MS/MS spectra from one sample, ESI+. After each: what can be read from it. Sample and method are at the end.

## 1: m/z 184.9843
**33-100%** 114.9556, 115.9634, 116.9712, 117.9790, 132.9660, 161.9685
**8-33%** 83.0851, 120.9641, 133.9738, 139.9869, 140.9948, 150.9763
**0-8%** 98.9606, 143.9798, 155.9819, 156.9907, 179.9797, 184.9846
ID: Reads as inorganic or metal-containing ion. (p = 0.80). RT 10.9 min.

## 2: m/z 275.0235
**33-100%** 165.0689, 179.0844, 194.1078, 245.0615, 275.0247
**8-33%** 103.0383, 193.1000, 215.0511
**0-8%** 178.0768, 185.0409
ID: Tentative composition C15H14Br+. What was isolated is the M+2 isotope of that ion. (p = 0.67). RT 10.9 min.

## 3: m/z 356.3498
**33-100%** 83.0851 [C6H11+], 95.0850 [C7H11+], 97.1006 [C7H13+], 321.2767, 321.3136 [C22H41O+], 338.3401 [C22H44NO+]
**8-33%** 81.0695 [C6H9+], 89.0591, 97.0644 [C6H9O+], 109.1005 [C8H13+], 111.0794 [C7H11O+], 111.1159 [C8H15+], 121.1002 [C9H13+], 135.1160 [C10H15+], 149.1315 [C11H17+], 303.2659, 303.3023 [C22H39+], 310.3076 [C20H40NO+]
ID: Tentative composition C22H46NO2+. (p = 0.71). RT 11.0 min.

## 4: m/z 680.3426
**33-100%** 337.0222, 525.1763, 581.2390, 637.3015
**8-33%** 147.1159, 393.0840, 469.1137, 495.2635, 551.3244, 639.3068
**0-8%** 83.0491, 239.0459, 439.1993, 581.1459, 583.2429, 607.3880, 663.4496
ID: Not annotated. RT 11.0 min.

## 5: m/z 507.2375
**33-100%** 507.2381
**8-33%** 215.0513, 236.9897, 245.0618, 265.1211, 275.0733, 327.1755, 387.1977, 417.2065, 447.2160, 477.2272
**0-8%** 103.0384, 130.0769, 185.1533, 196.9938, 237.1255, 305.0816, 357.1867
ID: Neutral losses: CH2O to 477.2272, C2H4O2 to 447.2160, C6H12O6 to 327.1755. RT 11.1 min.

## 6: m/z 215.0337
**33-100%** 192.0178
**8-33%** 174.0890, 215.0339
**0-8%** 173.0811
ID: Likely iron adduct ion: FeC6H13N3O2+. (p = 0.63). RT 11.1 min.

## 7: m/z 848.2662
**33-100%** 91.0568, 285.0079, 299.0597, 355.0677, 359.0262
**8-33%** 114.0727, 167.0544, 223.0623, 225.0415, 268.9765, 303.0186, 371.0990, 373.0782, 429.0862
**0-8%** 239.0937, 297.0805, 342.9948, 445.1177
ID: Reads as siloxane background ion. (p = 0.95). RT 11.2 min.

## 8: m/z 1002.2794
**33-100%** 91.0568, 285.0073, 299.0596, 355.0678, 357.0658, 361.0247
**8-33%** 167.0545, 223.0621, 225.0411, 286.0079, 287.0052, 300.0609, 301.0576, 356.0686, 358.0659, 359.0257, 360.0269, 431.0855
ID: No annotation. RT 11.8 min.

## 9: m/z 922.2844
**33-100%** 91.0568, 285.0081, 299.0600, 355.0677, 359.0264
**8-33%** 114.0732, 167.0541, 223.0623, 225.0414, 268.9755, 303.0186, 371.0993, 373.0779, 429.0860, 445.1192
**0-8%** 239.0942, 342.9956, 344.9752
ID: Reads as siloxane background ion. (p = 0.95). RT 11.8 min.

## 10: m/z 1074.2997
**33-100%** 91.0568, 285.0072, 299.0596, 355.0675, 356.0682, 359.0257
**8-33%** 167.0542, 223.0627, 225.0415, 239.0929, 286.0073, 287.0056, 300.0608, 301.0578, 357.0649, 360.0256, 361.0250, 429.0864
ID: Reads as siloxane background ion. (p = 0.95). RT 12.7 min.

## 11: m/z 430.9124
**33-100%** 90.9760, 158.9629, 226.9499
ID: Likely salt cluster ion: C6H6O12Na7+. (p = 0.84). RT 13.1 min.

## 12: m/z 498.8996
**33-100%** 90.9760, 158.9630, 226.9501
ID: Likely salt cluster ion: C7H3O10F6Na6+. (p = 0.96). RT 13.1 min.

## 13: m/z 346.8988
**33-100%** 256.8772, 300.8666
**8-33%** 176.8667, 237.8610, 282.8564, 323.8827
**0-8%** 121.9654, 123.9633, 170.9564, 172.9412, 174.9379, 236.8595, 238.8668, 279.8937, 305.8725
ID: Reads as inorganic or metal-containing ion. (p = 0.80). RT 13.1 min.

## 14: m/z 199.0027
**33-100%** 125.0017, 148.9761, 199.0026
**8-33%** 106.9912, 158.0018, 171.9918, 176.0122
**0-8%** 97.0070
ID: Neutral losses: HCN to 171.9918, C2H2O3 to 125.0017. RT 13.2 min.

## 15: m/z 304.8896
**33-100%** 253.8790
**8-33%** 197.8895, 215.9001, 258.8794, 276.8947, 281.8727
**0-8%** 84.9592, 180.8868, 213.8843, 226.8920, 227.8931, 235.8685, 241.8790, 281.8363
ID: Reads as inorganic or metal-containing ion. (p = 0.80). RT 13.2 min.

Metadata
Acquired on: Q Exactive
Sample: run type: blank
Title: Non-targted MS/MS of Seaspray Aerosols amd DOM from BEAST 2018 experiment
